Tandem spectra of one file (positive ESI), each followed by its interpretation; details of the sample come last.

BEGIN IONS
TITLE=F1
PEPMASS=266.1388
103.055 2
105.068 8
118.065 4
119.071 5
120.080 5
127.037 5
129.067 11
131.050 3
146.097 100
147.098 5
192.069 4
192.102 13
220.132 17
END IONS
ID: Ion formula probably C14H20NO4+. This spectrum alone may not be enough to confirm it. tR 3.4 min.

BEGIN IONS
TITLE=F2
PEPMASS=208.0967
93.072 5
95.085 4 C7H11+ (loss of C4H3NO3)
103.054 11 C8H7+ (loss of C3H7NO3)
105.042 5
120.080 100 C8H10N+ phenylalanine immonium
121.085 7
131.089 4
135.090 5
137.104 5
149.108 18
150.113 5
161.109 26
163.082 5
179.118 4
END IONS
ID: [M+H]+ of C11H13NO3, probably N-acetylphenylalanine, CC(=O)NC(Cc1ccccc1)C(=O)O. Class: Carboxylic acids and derivatives. tR 3.4 min.
Chance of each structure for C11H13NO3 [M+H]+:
N-acetylphenylalanine, CC(=O)NC(Cc1ccccc1)C(=O)O 0.76
something else 0.24

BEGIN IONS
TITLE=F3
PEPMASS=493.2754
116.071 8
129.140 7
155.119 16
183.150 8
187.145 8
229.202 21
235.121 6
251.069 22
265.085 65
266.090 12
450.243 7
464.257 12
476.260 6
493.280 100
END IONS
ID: Not annotated. tR 3.4 min.

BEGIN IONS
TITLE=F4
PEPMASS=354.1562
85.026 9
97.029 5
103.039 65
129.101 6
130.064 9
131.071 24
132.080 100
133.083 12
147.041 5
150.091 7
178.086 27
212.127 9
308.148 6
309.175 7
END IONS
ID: Fragments with one fitting formula: 150.091 C9H12NO+, 132.080 C9H10N+, 131.071 C6H11O3+, 130.064 C9H8N+, 103.039 C4H7O3+, 97.029 C5H5O2+. tR 3.5 min.

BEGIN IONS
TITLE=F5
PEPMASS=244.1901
84.045 8 C4H6NO+ (loss of C9H20O2)
138.128 55 C9H16N+ (loss of C4H10O3)
140.140 13
167.073 4
168.082 5
182.154 100 C11H20NO+ (loss of C2H6O2)
183.158 8
226.180 7 C13H24NO2+ (loss of H2O)
END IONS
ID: Ion formula probably C13H26NO3+. tR 3.8 min.

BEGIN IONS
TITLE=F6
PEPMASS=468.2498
145.028 24 C9H5O2+
147.045 46
148.048 9
177.054 100 C10H9O3+
178.058 9
204.102 48 C12H14NO2+
205.106 8
234.112 24 C13H16NO3+
275.175 13 C16H23N2O2+ (loss of C10H11NO3)
292.201 38 C16H26N3O2+ (loss of C10H8O3)
305.185 7 C17H25N2O3+ (loss of C9H9NO2)
322.214 32 C19H30O4+•
323.218 8
468.251 25 C26H34N3O5+ (precursor)
END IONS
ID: [M+H]+ of C26H33N3O5; a weak lead is COc1cc(C=CC(=O)NCCCCN(CCCN)C(=O)C=Cc2ccc(O)cc2)ccc1O or something close to it. Class: Cinnamic acids and derivatives. tR 3.9 min.
Chance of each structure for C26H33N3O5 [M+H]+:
COc1cc(C=CC(=O)NCCCCN(CCCN)C(=O)C=Cc2ccc(O)cc2)ccc1O 0.12
COc1cc(C=CC(=O)NCCCCNCCCNC(=O)C=Cc2ccc(O)cc2)ccc1O 0.11
COc1cc(C=CC(=O)N(CCCCN)CCCNC(=O)C=Cc2ccc(O)cc2)ccc1O 0.10
COc1cc(C=CC(=O)NCCCNCCCCNC(=O)C=Cc2ccc(O)cc2)ccc1O 0.05
something else 0.62

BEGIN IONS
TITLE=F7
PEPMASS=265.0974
167.058 8
185.072 12 C11H9N2O+ (loss of C5H4O)
205.075 4
206.084 100 C14H10N2+•
207.090 30
208.094 3
209.111 2
219.092 28 C15H11N2+ (loss of CH2O2)
220.096 6
235.086 10 C15H11N2O+ (loss of CH2O)
247.087 40 C16H11N2O+ (loss of H2O)
248.092 11
265.097 97 C16H13N2O2+ (precursor)
END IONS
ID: [M+H]+ of C16H12N2O2, probably Perlolyrine, OCc1ccc(-c2nccc3c2[nH]c2ccccc23)o1. tR 3.9 min.
Chance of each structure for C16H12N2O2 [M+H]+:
Perlolyrine, OCc1ccc(-c2nccc3c2[nH]c2ccccc23)o1 0.74
something else 0.26

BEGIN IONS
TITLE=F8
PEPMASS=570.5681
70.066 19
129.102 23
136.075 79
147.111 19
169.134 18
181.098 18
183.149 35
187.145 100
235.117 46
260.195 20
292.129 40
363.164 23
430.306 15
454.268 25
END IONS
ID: Fragments with one fitting formula: 136.075 C8H10NO+, 129.102 C6H13N2O+. tR 4.0 min.

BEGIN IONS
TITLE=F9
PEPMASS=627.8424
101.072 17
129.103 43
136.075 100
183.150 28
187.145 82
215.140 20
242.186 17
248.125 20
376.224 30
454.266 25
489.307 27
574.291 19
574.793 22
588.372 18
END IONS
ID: Fragments with one fitting formula: 136.075 C8H10NO+. tR 4.0 min.

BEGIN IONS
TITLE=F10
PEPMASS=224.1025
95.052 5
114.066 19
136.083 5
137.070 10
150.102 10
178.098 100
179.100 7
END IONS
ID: Ranked ion formulas (unconfirmed): C10H14N3O3+ 0.65. If right, neutral C10H13N3O3, [M+H]+. Under C10H14N3O3+: fragment formulas: 178.098 C9H12N3O+, 150.102 C8H12N3+, 114.066 C4H8N3O+. Losses from the precursor: CH2O2 to 178.098, C2H2O3 to 150.102. tR 4.3 min.

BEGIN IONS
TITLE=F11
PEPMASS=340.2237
71.049 3
114.066 10 C4H8N3O+
135.116 6 C10H15+
149.131 4
159.114 5
163.074 4
193.130 3
234.075 3
237.159 3
290.186 27 C16H24N3O2+ (loss of CH6O2)
291.189 7
308.196 100 C16H26N3O3+ (loss of CH4O)
309.201 21
340.224 22 C17H30N3O4+ (precursor)
END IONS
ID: Ion formula probably C17H30N3O4+. tR 4.4 min.

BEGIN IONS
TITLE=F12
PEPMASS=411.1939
117.034 7 C8H5O+
119.047 5
145.028 47 C9H5O2+
146.035 3
147.044 45 C9H7O2+ coumaroyl acylium
148.046 6
149.059 5 C9H9O2+
177.055 100 C10H9O3+ feruloyl acylium
178.056 11
218.119 5
235.142 10
248.133 3
265.158 7 C19H21O+ (loss of C4H6N2O4)
END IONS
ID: [M+H]+ of C23H26N2O5, probably COc1cc(C=CC(=O)NCCCCNC(=O)C=Cc2ccc(O)cc2)ccc1O. Class: Cinnamic acids and derivatives. tR 4.5 min.
Chance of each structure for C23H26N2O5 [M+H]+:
COc1cc(C=CC(=O)NCCCCNC(=O)C=Cc2ccc(O)cc2)ccc1O 0.73
Coumaroyl feruloylputrescine, COc1cc(C=CC(=O)N(CCCCN)C(=O)C=Cc2ccc(O)cc2)ccc1O 0.04
something else 0.23

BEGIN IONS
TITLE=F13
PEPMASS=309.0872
180.080 3
205.076 5 C14H9N2+ (loss of C3H4O4)
206.084 17 C14H10N2+•
207.090 8
217.076 3
232.064 2
234.078 4
235.087 8 C15H11N2O+ (loss of C2H2O3)
263.082 100 C16H11N2O2+ (loss of CH2O2)
264.085 16
281.092 11 C16H13N2O3+ (loss of CO)
309.087 5 C17H13N2O4+ (precursor)
END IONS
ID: [M+H]+ of C17H12N2O4, probably Flazin, O=C(O)c1cc2c([nH]c3ccccc32)c(-c2ccc(CO)o2)n1. tR 4.6 min.
Chance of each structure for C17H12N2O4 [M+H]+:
Flazin, O=C(O)c1cc2c([nH]c3ccccc32)c(-c2ccc(CO)o2)n1 0.81
something else 0.19

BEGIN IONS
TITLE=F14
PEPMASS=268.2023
71.050 5 C4H7O+ (loss of C10H19N3O)
81.070 5 C6H9+ (loss of C8H17N3O2)
114.066 11 C4H8N3O+ (loss of C10H18O)
123.114 4
126.130 5
149.011 5
153.018 10
155.141 6
165.138 39 C10H17N2+ (loss of C4H9NO2)
208.182 19
215.069 9
236.176 100 C13H22N3O+ (loss of CH4O)
237.178 9
268.205 4 C14H26N3O2+ (precursor)
END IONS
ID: Likely formula C14H25N3O2 ([M+H]+, ion C14H26N3O2+). tR 4.9 min.

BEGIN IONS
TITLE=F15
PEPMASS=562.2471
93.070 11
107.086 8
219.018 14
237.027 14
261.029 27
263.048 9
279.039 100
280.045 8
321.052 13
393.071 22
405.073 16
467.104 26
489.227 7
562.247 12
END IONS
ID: Fragments with one fitting formula: 93.070 C7H9+. tR 4.9 min.

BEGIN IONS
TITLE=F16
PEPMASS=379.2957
129.070 22 C10H9+
147.081 45 C10H11O+
151.076 39
161.097 26 C11H13O+
163.075 39 C10H11O2+
175.074 36
175.112 31 C12H15O+
227.181 21
245.190 28 C17H25O+ (loss of C5H14N2O2)
273.185 39
344.259 100 C22H34NO2+ (loss of H2O + NH3)
345.263 25
361.286 91 C22H37N2O2+ (loss of H2O)
362.289 28
END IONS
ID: Ion formula probably C22H39N2O3+. tR 5.4 min.

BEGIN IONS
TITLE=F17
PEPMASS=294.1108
103.054 8 C8H7+ (loss of C8H10NNaO3)
122.037 8
131.048 23 C7H8NaO+ (loss of C9H9NO2)
133.062 5 C7H10NaO+ (loss of C9H7NO2)
133.100 5
137.059 100 C8H9O2+ (loss of C8H8NNaO)
145.066 6
151.114 8
163.075 16 C10H11O2+ (loss of C6H6NNaO)
177.092 8
264.209 19
294.110 14 C16H17NNaO3+ (precursor)
END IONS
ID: [M+Na]+ of C16H17NO3, probably Piperyline, O=C(C=CC=Cc1ccc2c(c1)OCO2)N1CCCC1. Class: Benzodioxoles. Another ion of the same compound would help confirm this. tR 5.6 min.

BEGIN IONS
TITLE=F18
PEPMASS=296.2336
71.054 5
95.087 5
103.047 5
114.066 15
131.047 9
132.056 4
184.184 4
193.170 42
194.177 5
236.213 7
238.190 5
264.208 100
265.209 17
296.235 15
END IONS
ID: Ranked ion formulas (unconfirmed): C16H30N3O2+ 0.36. Losses from the precursor: CH4O to 264.208. Fragments with one fitting formula: 114.066 C4H8N3O+. tR 5.7 min.

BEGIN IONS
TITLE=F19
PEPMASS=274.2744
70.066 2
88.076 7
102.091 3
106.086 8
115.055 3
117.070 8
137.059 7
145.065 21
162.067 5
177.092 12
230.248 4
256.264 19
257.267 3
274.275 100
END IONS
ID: The ion is C16H36NO2+. tR 5.8 min.

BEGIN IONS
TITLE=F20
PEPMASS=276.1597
106.088 4
131.052 5
133.100 4 C10H13+ (loss of C6H9NO3)
135.045 100 C8H7O2+ (loss of C8H15NO)
136.046 13
145.064 6 C10H9O+ (loss of C6H13NO2)
256.263 6
274.275 32
END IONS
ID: Ion formula probably C16H22NO3+. tR 5.8 min.

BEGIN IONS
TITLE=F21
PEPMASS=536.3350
104.107 25 C5H14NO+
124.999 4 C2H6O4P+
184.074 100 C5H15NO4P+
185.076 6
500.314 4
518.328 20
519.334 5
534.319 5
END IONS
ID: Likely formula C26H50NO8P ([M+H]+, ion C26H51NO8P+). Class: Glycerophospholipids. tR 5.9 min.

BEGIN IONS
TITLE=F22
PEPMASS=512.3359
86.095 4
104.107 18 C5H14NO+
105.110 5
124.999 6 C2H6O4P+
137.059 9 C8H9O2+
167.067 6
184.074 100 C5H15NO4P+
185.077 6
193.085 4
311.264 3
393.169 6
453.191 4
494.329 7
512.336 28 C24H51NO8P+ (precursor)
END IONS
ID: Tentatively the lipid LPC 16:0;O (C24H50NO8P, [M+H]+). This spectrum alone may not be enough to confirm it. tR 5.9 min.

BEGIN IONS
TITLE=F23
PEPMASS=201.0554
89.040 2
103.054 4
115.054 100 C9H7+ (loss of C3H2O3)
116.058 6
131.050 5
133.020 3
135.041 2
143.048 28
145.064 3
155.057 3
159.046 6
171.044 13 C11H7O2+ (loss of CH2O)
173.054 2
201.055 18 C12H9O3+ (precursor)
END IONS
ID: Ion formula probably C12H9O3+. This spectrum alone may not be enough to confirm it. tR 6.1 min.
Chance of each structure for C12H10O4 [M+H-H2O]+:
Piperic Acid, O=C(O)C=CC=Cc1ccc2c(c1)OCO2 0.30
something else 0.70

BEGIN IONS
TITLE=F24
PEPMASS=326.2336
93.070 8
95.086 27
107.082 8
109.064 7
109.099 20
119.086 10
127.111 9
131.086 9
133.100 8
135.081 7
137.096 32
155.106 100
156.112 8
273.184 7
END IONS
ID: Ranked ion formulas (unconfirmed): C18H32NO4+ 0.41. Fragments with one fitting formula: 137.096 C9H13O+, 93.070 C7H9+. tR 6.4 min.

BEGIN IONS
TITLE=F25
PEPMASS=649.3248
333.203 5
334.143 18 C21H20NO3+
335.146 6
335.218 12
336.157 100 C19H23NNaO3+
336.220 3
337.105 99 C18H18NaO5+
337.161 20
338.108 18
338.165 2
339.113 3
END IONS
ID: Ion formula probably C38H46N2NaO6+. tR 6.5 min.

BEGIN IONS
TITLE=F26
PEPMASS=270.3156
136.934 2
154.942 2
156.174 5
158.190 35 C10H24N+ (loss of C8H16)
159.194 3
172.951 1
190.963 1
224.202 4
270.316 100 C18H40N+ (precursor)
END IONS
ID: The ion is C18H40N+. Class: Organonitrogen compounds. This scan alone may not settle the call. tR 6.7 min.
Chance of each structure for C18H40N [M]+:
Dimethyldioctylammonium, CCCCCCCC[N+](C)(C)CCCCCCCC 0.38
something else 0.62

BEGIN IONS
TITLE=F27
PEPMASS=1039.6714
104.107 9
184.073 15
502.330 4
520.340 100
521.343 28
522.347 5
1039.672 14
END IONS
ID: Ion formula probably C52H101N2O14P2+. This scan alone may not settle the call. Much of the strong signal is not assigned to this ion. tR 6.8 min.

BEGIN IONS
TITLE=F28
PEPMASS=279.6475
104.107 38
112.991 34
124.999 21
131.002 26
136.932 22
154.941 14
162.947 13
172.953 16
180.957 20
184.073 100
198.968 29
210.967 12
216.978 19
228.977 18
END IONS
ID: No annotation. tR 6.8 min.

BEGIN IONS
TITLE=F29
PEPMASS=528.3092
104.108 7
107.083 6
121.101 5 C9H13+
176.995 10 C5H6O5P+
184.074 11 C5H15NO4P+
195.003 22
269.038 7
313.277 5
337.275 100 C21H37O3+ (loss of C6H10NO4P)
338.277 25
339.288 6 C21H39O3+ (loss of C6H8NO4P)
387.292 13
439.221 6
471.252 9 C24H40O7P+ (loss of C3H7N)
END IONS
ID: Ion formula probably C27H47NO7P+. Class: Glycerophospholipids. This scan alone may not settle the call. tR 6.9 min.

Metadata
Source given for the study: food metagenome
Instrument: maXis
Method: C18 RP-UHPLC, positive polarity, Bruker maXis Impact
Extract: ethanol
Dataset: GFOP - Food - Plate5 meat
